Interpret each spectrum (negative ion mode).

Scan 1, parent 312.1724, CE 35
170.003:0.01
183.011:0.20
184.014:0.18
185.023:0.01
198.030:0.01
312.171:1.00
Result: Likely formula C17H28O3S ([M-H]-, ion C17H27O3S-). The selected precursor is its M+1 isotope peak. RT 9.9 min.

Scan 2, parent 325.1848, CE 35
170.004:0.01
183.011:0.34 = C8H7O3S-
184.019:0.03
197.027:0.02 = C9H9O3S-
279.232:0.05
325.183:1.00 = C18H29O3S- precursor
Result: Tentatively 4-dodecan-6-ylbenzenesulfonic acid, CCCCCCC(CCCCC)c1ccc(S(=O)(=O)O)cc1 or a related isomer (C18H30O3S, [M-H]-). RT 10.0 min.
Ranked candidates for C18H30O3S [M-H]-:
  0.30 4-dodecan-3-ylbenzenesulfonic acid, CCCCCCCCCC(CC)c1ccc(S(=O)(=O)O)cc1
  0.09 4-dodecan-2-ylbenzenesulfonic acid, CCCCCCCCCCC(C)c1ccc(S(=O)(=O)O)cc1
  0.03 4-dodecan-6-ylbenzenesulfonic acid, CCCCCCC(CCCCC)c1ccc(S(=O)(=O)O)cc1
  0.03 4-(4,6,8-trimethylnonan-3-yl)benzenesulfonic acid, CCC(c1ccc(S(=O)(=O)O)cc1)C(C)CC(C)CC(C)C
  0.55 none of these

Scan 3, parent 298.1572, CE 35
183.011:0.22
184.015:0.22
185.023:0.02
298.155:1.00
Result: The ion is C16H25O3S-. The selected precursor is its M+1 isotope peak. RT 9.9 min.

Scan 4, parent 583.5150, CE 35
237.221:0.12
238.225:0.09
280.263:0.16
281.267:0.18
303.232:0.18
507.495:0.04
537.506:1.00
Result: The ion is C35H68NO5-. The selected precursor is its M+1 isotope peak. RT 10.0 min.

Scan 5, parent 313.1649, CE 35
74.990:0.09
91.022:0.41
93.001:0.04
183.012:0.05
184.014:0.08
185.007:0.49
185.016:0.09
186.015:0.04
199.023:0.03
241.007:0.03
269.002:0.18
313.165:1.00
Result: Best ion formula, uncertain: C17H27O3S-. The selected precursor is its M+2 isotope peak. The spectrum may be mixed. RT 10.0 min.

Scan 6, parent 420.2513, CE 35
374.243:1.00 = C21H32N3O3- (loss of CH2O2)
Result: The ion is C22H34N3O5-. A better scan would help confirm this. RT 10.0 min.

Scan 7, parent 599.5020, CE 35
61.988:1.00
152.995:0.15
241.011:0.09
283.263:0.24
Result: Candidate ion formulas, none certain: C34H67N2O6- (score 0.66, explains 61%). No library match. RT 10.1 min.

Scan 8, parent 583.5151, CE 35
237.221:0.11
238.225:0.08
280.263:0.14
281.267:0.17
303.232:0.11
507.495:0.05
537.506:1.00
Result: The ion is C35H68NO5-. The selected precursor is its M+1 isotope peak. RT 10.1 min.

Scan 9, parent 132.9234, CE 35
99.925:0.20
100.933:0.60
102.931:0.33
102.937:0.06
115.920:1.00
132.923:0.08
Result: Likely inorganic or metal-containing ion. RT 10.1 min.

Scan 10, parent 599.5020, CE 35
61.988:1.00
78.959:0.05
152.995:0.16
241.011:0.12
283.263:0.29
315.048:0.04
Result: Candidate ion formulas, none certain: C34H67N2O6- (score 0.57, explains 51%). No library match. RT 10.0 min.

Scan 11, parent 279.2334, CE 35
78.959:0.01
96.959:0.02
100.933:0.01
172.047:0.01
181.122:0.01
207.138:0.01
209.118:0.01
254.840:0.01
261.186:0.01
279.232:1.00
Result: The ion is C18H31O2-. RT 10.0 min.

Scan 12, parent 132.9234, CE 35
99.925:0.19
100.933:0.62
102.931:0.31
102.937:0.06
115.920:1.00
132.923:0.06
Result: Likely inorganic or metal-containing ion. RT 10.0 min.

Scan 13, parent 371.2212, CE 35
183.011:0.04
259.242:0.10 = C19H31-
303.232:1.00 = C20H31O2- (loss of CHNaO2)
311.168:0.14
315.252:0.05
371.219:0.26 = C21H32NaO4- precursor
Result: Likely the lipid FA 20:4 (C20H32O2, [M-H+HCOONa]-). Another ion of the same compound would help confirm this. RT 10.1 min.

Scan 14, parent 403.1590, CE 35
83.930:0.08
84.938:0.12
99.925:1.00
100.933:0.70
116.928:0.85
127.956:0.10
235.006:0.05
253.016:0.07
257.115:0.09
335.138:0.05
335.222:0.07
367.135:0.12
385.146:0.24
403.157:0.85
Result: Likely iron adduct ion: FeC18H34NO3Cl-. RT 10.0 min.

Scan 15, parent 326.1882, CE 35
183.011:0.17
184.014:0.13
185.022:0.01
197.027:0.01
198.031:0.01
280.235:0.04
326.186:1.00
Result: The ion is C18H29O3S-. The selected precursor is its M+1 isotope peak. RT 10.0 min.

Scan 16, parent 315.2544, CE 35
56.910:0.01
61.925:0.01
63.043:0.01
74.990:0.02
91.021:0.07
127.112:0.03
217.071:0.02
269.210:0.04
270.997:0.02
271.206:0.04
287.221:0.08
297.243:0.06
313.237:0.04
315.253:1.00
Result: Likely formula C18H36O4 ([M-H]-, ion C18H35O4-). RT 10.0 min.

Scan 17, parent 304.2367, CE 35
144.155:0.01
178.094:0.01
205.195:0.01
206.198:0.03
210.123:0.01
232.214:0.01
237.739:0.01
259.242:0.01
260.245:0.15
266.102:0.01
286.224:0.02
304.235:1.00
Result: The ion is C20H31O2-. The selected precursor is its M+1 isotope peak. RT 10.1 min.

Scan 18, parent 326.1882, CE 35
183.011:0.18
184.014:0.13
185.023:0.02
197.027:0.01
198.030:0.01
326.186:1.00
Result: Likely formula C18H30O3S ([M-H]-, ion C18H29O3S-). The selected precursor is its M+1 isotope peak. RT 9.9 min.

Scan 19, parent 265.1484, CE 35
78.959:0.25
96.960:1.00 = HO4S-
265.146:0.94 = C12H25O4S- precursor
Result: Likely Dodecyl sulfate, CCCCCCCCCCCCOS(=O)(=O)O or a close isomer (C12H26O4S, [M-H]-). RT 10.0 min.
Ranked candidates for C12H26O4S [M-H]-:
  0.81 Dodecyl sulfate, CCCCCCCCCCCCOS(=O)(=O)O
  0.19 none of these

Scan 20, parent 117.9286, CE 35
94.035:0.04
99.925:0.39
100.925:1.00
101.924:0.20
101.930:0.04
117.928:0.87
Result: Likely inorganic or metal-containing ion. A better scan would help confirm this. RT 10.1 min.

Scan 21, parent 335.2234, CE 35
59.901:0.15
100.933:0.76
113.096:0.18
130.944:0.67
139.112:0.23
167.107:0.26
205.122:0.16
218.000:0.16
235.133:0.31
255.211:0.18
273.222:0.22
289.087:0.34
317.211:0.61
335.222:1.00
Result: The ion is C20H31O4-. RT 10.1 min.

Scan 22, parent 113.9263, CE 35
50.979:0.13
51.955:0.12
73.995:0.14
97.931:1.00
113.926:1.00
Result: Likely inorganic or metal-containing ion. RT 10.1 min.

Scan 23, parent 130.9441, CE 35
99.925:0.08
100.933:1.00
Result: Likely inorganic or metal-containing ion. RT 10.1 min.

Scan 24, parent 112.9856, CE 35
58.037:0.05
62.982:0.04
68.995:1.00 = CF3- (loss of CO2)
84.990:0.08 = CF3O- (loss of CO)
112.985:0.08 = C2F3O2- precursor
Result: [M-H]- of C2HF3O2; best candidate, uncertain: Trifluoroacetic acid, O=C(O)C(F)(F)F. RT 10.1 min.
Ranked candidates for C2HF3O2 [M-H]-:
  0.51 Trifluoroacetic acid, O=C(O)C(F)(F)F
  0.19 2,2-difluoro-2-hydroxyacetyl fluoride, O=C(F)C(O)(F)F
  0.03 difluoromethyl carbonofluoridate, O=C(F)OC(F)F
  0.27 none of these

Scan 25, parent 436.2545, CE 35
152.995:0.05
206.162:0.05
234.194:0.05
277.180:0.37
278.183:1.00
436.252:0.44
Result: Likely formula C23H36N2O6 ([M-H]-, ion C23H35N2O6-). Likely class: Carboxylic acids and derivatives. The selected precursor is its M+1 isotope peak. RT 10.0 min.

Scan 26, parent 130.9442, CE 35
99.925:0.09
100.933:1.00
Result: Likely inorganic or metal-containing ion. RT 10.0 min.

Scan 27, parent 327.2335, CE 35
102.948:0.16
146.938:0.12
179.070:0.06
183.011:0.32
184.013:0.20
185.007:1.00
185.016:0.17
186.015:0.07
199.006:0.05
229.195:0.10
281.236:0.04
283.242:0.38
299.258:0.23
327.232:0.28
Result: The ion is C22H31O2-. RT 10.0 min.

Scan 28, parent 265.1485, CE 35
78.959:0.27
96.960:1.00 = HO4S-
265.146:0.93 = C12H25O4S- precursor
Result: Likely Dodecyl sulfate, CCCCCCCCCCCCOS(=O)(=O)O or a close isomer (C12H26O4S, [M-H]-). RT 10.1 min.
Ranked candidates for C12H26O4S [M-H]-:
  0.81 Dodecyl sulfate, CCCCCCCCCCCCOS(=O)(=O)O
  0.19 none of these

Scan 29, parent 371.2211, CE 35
259.242:0.10 = C19H31-
303.232:1.00 = C20H31O2- (loss of CHNaO2)
371.219:0.26 = C21H32NaO4- precursor
Result: Likely the lipid FA 20:4 (C20H32O2, [M-H+HCOONa]-). Another ion of the same compound would help confirm this. RT 10.0 min.

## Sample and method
Organism: Homo sapiens
Acquired on: Thermo Fusion Tribrid Orbitrap
Preparation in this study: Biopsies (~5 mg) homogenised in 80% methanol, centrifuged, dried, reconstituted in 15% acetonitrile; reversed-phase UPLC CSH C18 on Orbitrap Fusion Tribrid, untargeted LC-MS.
Treatment: before FMT-AID
Material: colon biopsy
Clinical group: ulcerative colitis
Sample: factor: Pre-FMT; sample source: Biopsy
Data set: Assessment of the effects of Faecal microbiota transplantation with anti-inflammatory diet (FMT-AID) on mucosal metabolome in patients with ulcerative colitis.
